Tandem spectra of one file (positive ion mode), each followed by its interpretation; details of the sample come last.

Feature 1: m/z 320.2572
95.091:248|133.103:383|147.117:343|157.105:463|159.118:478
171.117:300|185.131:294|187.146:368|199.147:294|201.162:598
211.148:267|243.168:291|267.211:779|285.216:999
C20H34NO2+; most likely C20H30O2 as [M+NH4]+. No structure assigned. tR 430 s.

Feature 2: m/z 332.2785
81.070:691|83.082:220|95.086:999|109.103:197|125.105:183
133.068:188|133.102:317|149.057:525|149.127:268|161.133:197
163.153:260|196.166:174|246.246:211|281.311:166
Low-mass fragments fit 163.153 C6H19N4O+, 95.086 C7H11+. No formula scored well. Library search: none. tR 432 s.

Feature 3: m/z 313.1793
95.084:350 C7H11+|105.070:428 C8H9+|123.079:359 C8H11O+|145.102:275 C11H13+|171.078:303 C12H11O+
171.118:240 C13H15+|197.094:225 C14H13O+|207.114:420|211.111:369 C15H15O+|223.116:230
225.131:363|267.169:243|295.166:333 C20H23O2+ (loss of H2O)|313.179:999 precursor
Ion formula probably C20H25O3+. A better scan would help confirm this. tR 434 s.

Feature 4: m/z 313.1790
121.067:149|123.085:193|157.105:138|171.079:201 C12H11O+|192.092:166
195.118:144 C15H15+|197.133:144 C15H17+|207.116:296 C16H15+|223.116:146|225.126:215 C16H17O+ (loss of C4H8O2)
235.112:228 C17H15O+ (loss of C3H10O2)|253.125:182 C17H17O2+ (loss of C3H8O)|295.165:329|313.179:999 precursor
Ion formula probably C20H25O3+. tR 435 s.

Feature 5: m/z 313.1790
123.080:219 C8H11O+|145.101:180 C11H13+|147.076:180|171.081:205 C12H11O+|181.098:184
183.120:164|195.118:154 C15H15+|197.127:153|207.113:250|209.093:163
211.116:239|225.131:285|295.172:437 C20H23O2+ (loss of H2O)|313.177:999 precursor
Ion formula probably C20H25O3+. tR 436 s.

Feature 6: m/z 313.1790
123.080:261 C8H11O+|155.084:285 C12H11+|157.101:261 C12H13+|171.081:348 C12H11O+|183.115:253 C14H15+
187.107:244|207.114:274 C16H15+|209.094:220 C15H13O+|211.110:266 C15H15O+|225.126:222 C16H17O+ (loss of C4H8O2)
267.174:261 C19H23O+ (loss of CH2O2)|285.183:294 C19H25O2+ (loss of CO)|295.164:289|313.177:999 precursor
Ion formula probably C20H25O3+. tR 436 s.

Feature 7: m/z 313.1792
121.067:180|143.085:197 C11H11+|145.100:172 C11H13+|155.085:188 C12H11+|171.076:301
181.098:167|195.116:170 C15H15+|197.099:164|197.133:184 C15H17+|207.116:333 C16H15+
225.123:343|267.175:246 C19H23O+ (loss of CH2O2)|295.161:264|313.179:999 precursor
C20H25O3+; most likely C20H24O3 as [M+H]+. No structure assigned. tR 437 s.

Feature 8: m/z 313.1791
121.063:187 C8H9O+|145.107:164|159.081:191 C11H11O+|169.103:169|173.130:187
193.098:163|195.117:181 C15H15+|197.131:399 C15H17+|207.116:279 C16H15+|211.111:222 C15H15O+
225.129:405 C16H17O+ (loss of C4H8O2)|267.171:162 C19H23O+ (loss of CH2O2)|295.171:250 C20H23O2+ (loss of H2O)|313.180:999 precursor
Ion formula probably C20H25O3+. tR 438 s.

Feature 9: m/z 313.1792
123.082:282 C8H11O+|143.083:192|145.098:207|147.080:228 C10H11O+|155.086:240 C12H11+
179.083:314 C14H11+|185.095:229 C13H13O+|197.133:339 C15H17+|207.115:440 C16H15+|212.117:195
253.120:228 C17H17O2+ (loss of C3H8O)|267.172:248 C19H23O+ (loss of CH2O2)|295.172:382|313.179:999 precursor
C20H25O3+; most likely C20H24O3 as [M+H]+. No structure assigned. A better scan would help confirm this. tR 438 s.

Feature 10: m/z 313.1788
91.058:224|123.077:266|155.083:225 C12H11+|171.078:283|195.118:264 C15H15+
207.116:675 C16H15+|209.132:238 C16H17+|211.113:225 C15H15O+|212.112:229|225.128:360 C16H17O+ (loss of C4H8O2)
267.180:262|277.151:241|295.165:275|313.180:999 precursor
C20H25O3+; most likely C20H24O3 as [M+H]+. No structure assigned. tR 439 s.

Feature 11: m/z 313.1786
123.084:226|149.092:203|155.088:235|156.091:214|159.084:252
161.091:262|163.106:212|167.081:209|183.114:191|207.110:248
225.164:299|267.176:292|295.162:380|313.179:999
Ion formula probably C20H25O3+. Much of the strong signal is not assigned to this ion. tR 439 s.

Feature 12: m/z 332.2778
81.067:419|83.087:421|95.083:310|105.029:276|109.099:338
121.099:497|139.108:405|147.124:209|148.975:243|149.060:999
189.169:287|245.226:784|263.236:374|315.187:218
Ion formula probably C18H38NO4+. Much of the strong signal is not assigned to this ion. tR 444 s.

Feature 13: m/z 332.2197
131.048:223 C9H7O+|145.064:149 C10H9O+|149.058:286 C9H9O2+|159.042:999 C10H7O2+|173.063:154
177.052:393|191.077:98|193.084:364 C11H13O3+|205.090:407|215.106:97 C14H15O2+
219.107:120|269.193:104|297.186:192 C20H25O2+ (loss of H2O + NH3)|315.191:769
Ion formula probably C20H30NO3+. tR 448 s.

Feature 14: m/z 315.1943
117.068:129|123.115:353 C9H15+|131.087:112|145.104:142|149.052:110
157.097:138|159.042:999 C10H7O2+|177.052:121 C10H9O3+|193.084:562 C11H13O3+|205.078:232
219.103:372 C13H15O3+ (loss of C7H12)|255.150:114|297.191:446|315.193:532 precursor
Ion formula probably C20H27O3+. tR 449 s.

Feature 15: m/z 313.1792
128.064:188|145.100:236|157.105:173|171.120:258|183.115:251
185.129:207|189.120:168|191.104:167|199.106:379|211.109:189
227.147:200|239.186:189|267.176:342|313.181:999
Ion formula probably C20H25O3+. Much of the strong signal is not assigned to this ion. tR 453 s.

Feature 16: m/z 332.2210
109.110:52|113.091:54|118.959:40|132.969:59|149.060:167 C9H9O2+
159.048:59|164.046:46|177.055:219 C10H9O3+|179.068:41 C10H11O3+|194.045:48
253.122:60|253.188:42|282.222:40|315.193:999 C20H27O3+ (loss of NH3)
C20H30NO3+; most likely C20H26O3 as [M+NH4]+. No structure assigned. tR 459 s.

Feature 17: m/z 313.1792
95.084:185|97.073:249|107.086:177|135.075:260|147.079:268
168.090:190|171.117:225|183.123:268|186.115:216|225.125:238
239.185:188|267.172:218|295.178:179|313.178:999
Ion formula C20H25O3+; adduct and structure open. A better scan would help confirm this. Much of the strong signal is not assigned to this ion. tR 460 s.

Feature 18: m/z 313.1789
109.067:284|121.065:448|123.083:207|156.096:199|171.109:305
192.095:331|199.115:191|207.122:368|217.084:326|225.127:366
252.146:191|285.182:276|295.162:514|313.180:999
Ion formula probably C20H25O3+. Much of the strong signal is not assigned to this ion. tR 461 s.

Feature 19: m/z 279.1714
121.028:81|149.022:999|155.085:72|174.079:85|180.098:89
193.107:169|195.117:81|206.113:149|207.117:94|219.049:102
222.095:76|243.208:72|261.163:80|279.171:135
Tentative formulas, best first: C15H23N2O3+, score 0.44. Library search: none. tR 461 s.

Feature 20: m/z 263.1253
95.084:95 C7H11+|111.035:96|121.100:86 C9H13+|123.974:131|145.101:85 C11H13+
159.076:83|163.072:89|173.096:342 C12H13O+ (loss of C3H6O3)|174.102:789|175.111:999 C12H15O+ (loss of C3H4O3)
189.098:166|192.115:109|203.110:290|221.121:188
Ion formula probably C15H19O4+. A better scan would help confirm this. tR 462 s.

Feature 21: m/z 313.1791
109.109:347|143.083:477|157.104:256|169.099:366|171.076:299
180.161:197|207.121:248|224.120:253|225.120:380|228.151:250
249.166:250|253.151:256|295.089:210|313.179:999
Ion formula C20H25O3+; adduct and structure open. A better scan would help confirm this. Much of the strong signal is not assigned to this ion. tR 462 s.

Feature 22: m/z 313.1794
121.065:298 C8H9O+|143.086:219 C11H11+|147.119:200|155.086:251 C12H11+|161.096:225 C11H13O+
171.079:367 C12H11O+|181.104:178|183.118:273 C14H15+|207.116:215 C16H15+|211.111:371 C15H15O+
225.124:380|267.170:280|295.167:365 C20H23O2+ (loss of H2O)|313.181:999 precursor
C20H25O3+; most likely C20H24O3 as [M+H]+. No structure assigned. tR 465 s.

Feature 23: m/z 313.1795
121.065:181 C8H9O+|123.082:238 C8H11O+|163.111:285 C11H15O+|171.077:311|192.092:184
193.099:171 C15H13+|197.094:173 C14H13O+|207.116:307 C16H15+|211.110:230 C15H15O+|225.126:249 C16H17O+ (loss of C4H8O2)
267.171:207 C19H23O+ (loss of CH2O2)|277.157:214 C20H21O+ (loss of 2 H2O)|295.167:224 C20H23O2+ (loss of H2O)|313.177:999 precursor
Ion formula probably C20H25O3+. tR 466 s.

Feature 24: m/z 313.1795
121.064:175 C8H9O+|123.078:199 C8H11O+|145.097:147|155.084:154 C12H11+|163.111:174 C11H15O+
169.101:159 C13H13+|171.080:237 C12H11O+|197.132:158 C15H17+|207.114:326 C16H15+|211.110:163 C15H15O+
225.125:195 C16H17O+ (loss of C4H8O2)|267.172:268 C19H23O+ (loss of CH2O2)|295.166:269 C20H23O2+ (loss of H2O)|313.177:999 precursor
Ion formula probably C20H25O3+. tR 468 s.

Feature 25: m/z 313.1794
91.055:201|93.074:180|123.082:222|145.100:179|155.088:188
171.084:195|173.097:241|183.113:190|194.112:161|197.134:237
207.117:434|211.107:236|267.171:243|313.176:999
Ion formula C20H25O3+; adduct and structure open. A better scan would help confirm this. tR 470 s.

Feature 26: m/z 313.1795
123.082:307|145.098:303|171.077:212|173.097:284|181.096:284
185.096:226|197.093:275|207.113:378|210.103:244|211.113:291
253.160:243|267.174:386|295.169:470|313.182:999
Ion formula C20H25O3+; adduct and structure open. tR 470 s.

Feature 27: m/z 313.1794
91.064:259|121.066:242 C8H9O+|123.045:276 C7H7O2+|123.080:515 C8H11O+|131.084:211 C10H11+
159.082:201 C11H11O+|171.084:438|197.139:302|211.109:294 C15H15O+|212.120:328
225.123:529|267.171:339 C19H23O+ (loss of CH2O2)|295.167:378 C20H23O2+ (loss of H2O)|313.182:999 precursor
Ion formula C20H25O3+; adduct and structure open. tR 471 s.
Candidates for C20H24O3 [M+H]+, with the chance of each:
- trenbolone acetate, CC(=O)OC1CCC2C3CCC4=CC(=O)CCC4=C3C=CC12C 6%
- CC12CCC3C(C=CC4=CC(=O)C5COCC43C5)C1CCC2=O 4%
- something else 90%

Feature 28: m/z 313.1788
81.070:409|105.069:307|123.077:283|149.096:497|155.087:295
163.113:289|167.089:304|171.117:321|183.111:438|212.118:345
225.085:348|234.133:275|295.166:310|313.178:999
Ion formula probably C20H25O3+. Much of the strong signal is not assigned to this ion. tR 484 s.

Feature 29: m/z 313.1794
105.071:231 C8H9+|123.081:191 C8H11O+|143.085:427 C11H11+|171.080:298 C12H11O+|171.118:198 C13H15+
173.100:340|181.102:192 C14H13+|194.107:195|197.132:312 C15H17+|207.114:228 C16H15+
211.111:255 C15H15O+|212.125:195|225.130:243|313.178:999 precursor
Ion formula probably C20H25O3+. tR 485 s.

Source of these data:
Species: Euphorbia abdelkuri
Instrument: Maxis II q-TOF
Study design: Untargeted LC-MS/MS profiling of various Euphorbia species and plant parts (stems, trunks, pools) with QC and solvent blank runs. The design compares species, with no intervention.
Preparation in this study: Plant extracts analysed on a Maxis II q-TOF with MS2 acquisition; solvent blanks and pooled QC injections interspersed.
Study: Various plant parts
